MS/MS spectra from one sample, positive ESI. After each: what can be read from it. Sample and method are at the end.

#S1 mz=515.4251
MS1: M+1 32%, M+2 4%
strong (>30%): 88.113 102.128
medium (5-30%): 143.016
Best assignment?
Formula: undetermined. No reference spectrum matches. Elutes at 4.5 min. CE 30.

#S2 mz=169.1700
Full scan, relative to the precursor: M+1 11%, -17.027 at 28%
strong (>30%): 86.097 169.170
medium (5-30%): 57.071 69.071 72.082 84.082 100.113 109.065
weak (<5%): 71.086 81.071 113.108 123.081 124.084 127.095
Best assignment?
Likely formula C10H20N2 ([M+H]+, ion C10H21N2+). Elutes at 4.5 min. CE 30.
Peaks: 169.170 C10H21N2+ (precursor) | 113.108 C6H13N2+ loss of C4H8 | 100.113 C6H14N+ loss of C4H7N | 86.097 C5H12N+ loss of C5H9N | 84.082 C5H10N+ loss of C5H11N | 81.071 C6H9+ loss of C4H12N2 | 72.082 C4H10N+ loss of C6H11N | 71.086 C5H11+ loss of C5H10N2 | 69.071 C5H9+ | 57.071 C4H9+

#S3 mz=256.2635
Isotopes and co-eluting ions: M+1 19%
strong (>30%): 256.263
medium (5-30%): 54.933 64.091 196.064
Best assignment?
Tentative composition C16H34NO+. Elutes at 4.5 min. CE 30.

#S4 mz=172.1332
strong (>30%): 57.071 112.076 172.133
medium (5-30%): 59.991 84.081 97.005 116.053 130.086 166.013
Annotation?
Likely formula C9H17NO2 ([M+H]+, ion C9H18NO2+). The spectrum may be mixed. Elutes at 4.5 min. CE 30.
Peaks: 172.133 C9H18NO2+ (precursor) | 112.076 C6H10NO+ loss of C3H8O | 84.081 C5H10N+ loss of C4H8O2 | 57.071 C4H9+

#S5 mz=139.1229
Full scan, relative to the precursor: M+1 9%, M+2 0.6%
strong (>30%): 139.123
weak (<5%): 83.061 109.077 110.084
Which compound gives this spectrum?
Likely formula C8H14N2 ([M+H]+, ion C8H15N2+). Elutes at 4.5 min. CE 30.
Peaks: 139.123 C8H15N2+ (precursor) | 109.077 C6H9N2+ loss of C2H6 | 83.061 C4H7N2+ loss of C4H8

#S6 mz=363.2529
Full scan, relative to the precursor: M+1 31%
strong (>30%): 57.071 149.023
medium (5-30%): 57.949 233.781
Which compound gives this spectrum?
[M+H]+ of C22H34O4; probably Diheptyl phthalate, CCCCCCCOC(=O)c1ccccc1C(=O)OCCCCCCC or a near isomer. Likely class: Benzene and substituted derivatives. Elutes at 4.5 min. CE 30.
Ranked candidates for C22H34O4 [M+H]+: Diisoheptyl phthalate, CC(C)CCCCOC(=O)c1ccccc1C(=O)OCCCCC(C)C (0.22) | Diheptyl phthalate, CCCCCCCOC(=O)c1ccccc1C(=O)OCCCCCCC (0.15) | something else (0.63)
Peaks: 149.023 C8H5O3+ | 57.071 C4H9+

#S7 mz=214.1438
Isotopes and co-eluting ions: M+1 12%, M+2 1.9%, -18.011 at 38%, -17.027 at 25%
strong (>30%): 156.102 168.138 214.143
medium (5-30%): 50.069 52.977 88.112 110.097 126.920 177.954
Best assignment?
Likely formula C11H19NO3 ([M+H]+, ion C11H20NO3+). Likely class: Carboxylic acids and derivatives. This scan alone may not settle the call. Elutes at 4.5 min. CE 30.
Ranked candidates for C11H19NO3 [M+H]+: CC(=O)CC(C)NC1(C(=O)O)CCCC1 (in silico) (0.18) | something else (0.82)
Peaks: 214.143 C11H20NO3+ (precursor) | 156.102 C8H14NO2+ loss of C3H6O | 110.097 C7H12N+ | 88.112 C5H14N+

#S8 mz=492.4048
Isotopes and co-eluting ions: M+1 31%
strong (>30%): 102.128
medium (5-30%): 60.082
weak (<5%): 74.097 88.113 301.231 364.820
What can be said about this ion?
Tentative composition C30H54NO4+. Elutes at 4.5 min. CE 30.
Peaks: 102.128 C6H16N+ | 88.113 C5H14N+ | 74.097 C4H12N+ | 60.082 C3H10N+

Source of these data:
Source: Homo sapiens
MS platform: Thermo Q Exactive Orbitrap
Run details: method: reversed-phase C18, positive mode; clinical group: maple syrup urine disease; extract: methanol; material: whole blood; disease state: MSUD; sample source: Whole blood
Title: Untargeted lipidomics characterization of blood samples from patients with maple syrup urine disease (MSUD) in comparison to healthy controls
